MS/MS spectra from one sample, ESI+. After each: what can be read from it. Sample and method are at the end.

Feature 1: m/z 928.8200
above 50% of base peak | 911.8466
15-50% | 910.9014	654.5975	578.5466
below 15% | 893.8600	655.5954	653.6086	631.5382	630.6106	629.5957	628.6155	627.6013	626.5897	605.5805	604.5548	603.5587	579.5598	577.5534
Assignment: Best ion formula, uncertain: C59H108NO6+. The selected precursor is its M+2 isotope peak. Elutes at 1680 s.

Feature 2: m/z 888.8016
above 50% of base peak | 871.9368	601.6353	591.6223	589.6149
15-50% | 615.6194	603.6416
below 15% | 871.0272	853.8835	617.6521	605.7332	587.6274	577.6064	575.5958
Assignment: Best ion formula, uncertain: C56H106NO6+. Elutes at 1686 s.

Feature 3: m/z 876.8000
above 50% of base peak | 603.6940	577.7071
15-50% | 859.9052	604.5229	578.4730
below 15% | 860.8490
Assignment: Ion formula C55H106NO6+; adduct and structure open. This scan alone may not settle the call. Elutes at 1687 s.

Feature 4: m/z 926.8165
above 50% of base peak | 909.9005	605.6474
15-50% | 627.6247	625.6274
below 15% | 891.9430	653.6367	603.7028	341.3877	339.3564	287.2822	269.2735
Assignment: Best ion formula, uncertain: C59H108NO6+. Confidence 0.90. Elutes at 1688 s.
Fragment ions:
- 625.6274 C44H81O+

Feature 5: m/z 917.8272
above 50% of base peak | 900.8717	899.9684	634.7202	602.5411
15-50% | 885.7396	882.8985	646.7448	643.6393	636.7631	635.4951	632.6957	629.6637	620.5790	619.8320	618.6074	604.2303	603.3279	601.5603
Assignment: Best ion formula, uncertain: C57H109N2O6+. This scan alone may not settle the call. Elutes at 1692 s.

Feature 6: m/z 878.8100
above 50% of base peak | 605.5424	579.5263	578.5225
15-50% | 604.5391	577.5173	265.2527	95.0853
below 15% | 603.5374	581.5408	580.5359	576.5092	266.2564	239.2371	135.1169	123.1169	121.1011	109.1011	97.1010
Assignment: Best ion formula, uncertain: C55H106NO6+. The selected precursor is its M+2 isotope peak. Elutes at 1698 s.

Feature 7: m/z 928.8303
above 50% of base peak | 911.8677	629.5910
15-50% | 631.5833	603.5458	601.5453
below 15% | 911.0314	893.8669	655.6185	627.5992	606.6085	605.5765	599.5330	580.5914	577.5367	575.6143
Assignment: Best ion formula, uncertain: C59H110NO6+. Elutes at 1699 s.

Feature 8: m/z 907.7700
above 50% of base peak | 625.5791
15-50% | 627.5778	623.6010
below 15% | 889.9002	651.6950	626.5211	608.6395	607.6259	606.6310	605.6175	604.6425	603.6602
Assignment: C57H104NaO6+; most likely C57H104O6 as [M+Na]+. No structure assigned. Class: Glycerolipids. This scan alone may not settle the call. Confidence 0.91. Elutes at 1699 s.
Fragment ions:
- 625.5791 C39H77O5+

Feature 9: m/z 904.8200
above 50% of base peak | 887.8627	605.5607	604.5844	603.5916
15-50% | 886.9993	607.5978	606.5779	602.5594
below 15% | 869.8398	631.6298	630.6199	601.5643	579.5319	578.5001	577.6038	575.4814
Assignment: Best ion formula, uncertain: C57H108NO6+. The selected precursor is its M+2 isotope peak. Elutes at 1700 s.

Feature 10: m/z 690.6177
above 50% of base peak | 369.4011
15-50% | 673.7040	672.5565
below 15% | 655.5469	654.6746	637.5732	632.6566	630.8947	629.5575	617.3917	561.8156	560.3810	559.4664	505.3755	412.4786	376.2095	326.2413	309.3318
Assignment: Best ion formula, uncertain: C47H80NO2+. This scan alone may not settle the call. Much of the strong signal is not assigned to this ion. Elutes at 1704 s.

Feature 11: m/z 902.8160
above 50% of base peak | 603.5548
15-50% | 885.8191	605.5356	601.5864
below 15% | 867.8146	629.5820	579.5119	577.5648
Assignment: Ion formula C57H108NO6+; adduct and structure open. Class: Glycerolipids. This scan alone may not settle the call. Confidence 0.91. Elutes at 1706 s.
Fragment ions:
- 603.5548 C36H75O6+
- 605.5356 C38H71NO4+•
- 885.8191 C57H107NO5+•

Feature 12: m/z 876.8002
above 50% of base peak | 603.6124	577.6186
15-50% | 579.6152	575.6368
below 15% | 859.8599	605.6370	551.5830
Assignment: Ion formula C55H106NO6+; adduct and structure open. Class: Glycerolipids. This scan alone may not settle the call. Confidence 0.98. Elutes at 1707 s.

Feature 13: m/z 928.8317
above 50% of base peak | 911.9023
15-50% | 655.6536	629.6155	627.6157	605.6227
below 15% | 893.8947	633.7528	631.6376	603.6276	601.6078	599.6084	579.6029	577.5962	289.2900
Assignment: Ion formula C59H110NO6+; adduct and structure open. Elutes at 1707 s.

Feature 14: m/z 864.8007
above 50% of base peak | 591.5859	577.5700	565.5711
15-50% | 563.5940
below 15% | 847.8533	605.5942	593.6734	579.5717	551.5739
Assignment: Best ion formula, uncertain: C54H106NO6+. This scan alone may not settle the call. Much of the strong signal is not assigned to this ion. Elutes at 1711 s.

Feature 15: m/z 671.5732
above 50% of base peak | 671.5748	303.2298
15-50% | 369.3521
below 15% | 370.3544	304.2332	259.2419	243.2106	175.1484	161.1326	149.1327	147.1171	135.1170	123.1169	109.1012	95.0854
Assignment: A weak lead: CE 18:2, C45H76O2, [M+Na]+. Confidence 0.57. Elutes at 1711 s.
Fragment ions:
- 135.1170 C10H15+
- 147.1171 C11H15+
- 149.1327 C11H17+
- 161.1326 C12H17+
- 303.2298 C18H32NaO2+
- 369.3521 C27H45+
- 671.5748 C45H76NaO2+ precursor

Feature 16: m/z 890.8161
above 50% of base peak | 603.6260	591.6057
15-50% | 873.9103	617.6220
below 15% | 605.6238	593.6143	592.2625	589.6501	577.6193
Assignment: Best ion formula, uncertain: C56H108NO6+. Elutes at 1713 s.
Fragment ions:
- 591.6057 C40H79O2+
- 605.6238 C41H81O2+
- 617.6220 C42H81O2+

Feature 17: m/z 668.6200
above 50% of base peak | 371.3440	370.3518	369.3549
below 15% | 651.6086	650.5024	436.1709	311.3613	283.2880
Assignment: Best ion formula, uncertain: C41H82NO5+. This scan alone may not settle the call. Elutes at 1713 s.

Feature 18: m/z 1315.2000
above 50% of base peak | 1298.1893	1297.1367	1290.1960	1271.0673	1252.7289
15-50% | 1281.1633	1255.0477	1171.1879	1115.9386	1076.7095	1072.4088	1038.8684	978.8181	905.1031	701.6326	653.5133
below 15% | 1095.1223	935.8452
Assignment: Ion formula C90H156NO4+; adduct and structure open. Another ion of the same compound would help confirm this. Elutes at 1714 s.

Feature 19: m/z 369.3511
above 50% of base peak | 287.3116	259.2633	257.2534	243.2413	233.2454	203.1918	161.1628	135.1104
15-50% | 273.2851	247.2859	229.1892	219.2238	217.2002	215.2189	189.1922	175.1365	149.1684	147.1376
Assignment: Ion formula C27H45+; adduct and structure open. This scan alone may not settle the call. Much of the strong signal is not assigned to this ion. Elutes at 1715 s.

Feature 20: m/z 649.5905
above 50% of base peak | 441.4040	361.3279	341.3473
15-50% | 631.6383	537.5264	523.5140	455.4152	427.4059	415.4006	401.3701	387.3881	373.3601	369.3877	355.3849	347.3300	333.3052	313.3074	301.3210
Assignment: Best ion formula, uncertain: C45H77O2+. This scan alone may not settle the call. Much of the strong signal is not assigned to this ion. Elutes at 1718 s.

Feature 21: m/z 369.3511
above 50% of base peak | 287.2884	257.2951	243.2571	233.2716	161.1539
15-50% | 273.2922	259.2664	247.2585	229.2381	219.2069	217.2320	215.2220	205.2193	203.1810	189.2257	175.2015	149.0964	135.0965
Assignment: Ion formula C27H45+; adduct and structure open. This scan alone may not settle the call. Much of the strong signal is not assigned to this ion. Elutes at 1723 s.

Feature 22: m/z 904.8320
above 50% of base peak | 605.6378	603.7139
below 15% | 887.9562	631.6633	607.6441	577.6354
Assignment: Best ion formula, uncertain: C57H110NO6+. This scan alone may not settle the call. Much of the strong signal is not assigned to this ion. Elutes at 1729 s.

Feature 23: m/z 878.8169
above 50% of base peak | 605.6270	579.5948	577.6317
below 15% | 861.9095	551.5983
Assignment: Ion formula C55H108NO6+; adduct and structure open. This scan alone may not settle the call. Elutes at 1732 s.

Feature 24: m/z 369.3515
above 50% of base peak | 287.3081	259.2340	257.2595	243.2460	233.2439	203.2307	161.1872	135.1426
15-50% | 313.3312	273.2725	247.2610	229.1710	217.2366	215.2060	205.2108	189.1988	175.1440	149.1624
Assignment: Ion formula C27H45+; adduct and structure open. This scan alone may not settle the call. Much of the strong signal is not assigned to this ion. Elutes at 1733 s.

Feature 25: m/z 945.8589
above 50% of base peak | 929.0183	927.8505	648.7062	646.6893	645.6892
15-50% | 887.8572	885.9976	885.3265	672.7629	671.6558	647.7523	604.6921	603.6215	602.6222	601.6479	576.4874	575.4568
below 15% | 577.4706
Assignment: Best ion formula, uncertain: C59H113N2O6+. Another ion of the same compound would help confirm this. Confidence 0.70. Elutes at 1735 s.
Fragment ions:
- 575.4568 C35H61NO5+•
- 576.4874 C35H64N2O4+•
- 577.4706 C35H63NO5+•
- 602.6222 C41H80NO+
- 603.6215 C40H79N2O+
- 645.6892 C45H89O+
- 646.6893 C44H88NO+
- 671.6558 C42H87O5+
- 887.8572 C57H111N2O4+ loss of C2H2O2
- 927.8505 C59H111N2O5+ loss of H2O

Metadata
Acquired on: LTQ Velos ETD
Sample: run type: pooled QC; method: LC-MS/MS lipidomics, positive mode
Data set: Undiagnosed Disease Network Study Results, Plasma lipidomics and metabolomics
